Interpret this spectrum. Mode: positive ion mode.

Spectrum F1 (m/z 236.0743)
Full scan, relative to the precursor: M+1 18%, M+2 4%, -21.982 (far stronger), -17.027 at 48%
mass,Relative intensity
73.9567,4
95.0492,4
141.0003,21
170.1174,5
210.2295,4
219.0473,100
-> Likely Diphenylsulfone, O=S(=O)(c1ccccc1)c1ccccc1 or a close isomer (C12H10O2S, [M+NH4]+). Confidence 0.79. It comes off at 11.9 min. Energy setting: 30.
Assigned peaks: 95.0492 = C6H7O+ loss of C6H7NOS; 141.0003 = C6H5O2S+ loss of C6H9N; 219.0473 = C12H11O2S+ loss of NH3
Possible structures for C12H10O2S [M+NH4]+ (probability): 41% Diphenylsulfone, O=S(=O)(c1ccccc1)c1ccccc1; 59% other

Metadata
Organism: Arabidopsis thaliana
MS platform: Thermo Q Exactive HF hybrid Orbitrap
Method: HILIC amide, positive mode
Material: plant tissue
Study: Arabidopsis Nit1 knockout metabolomics
Accession: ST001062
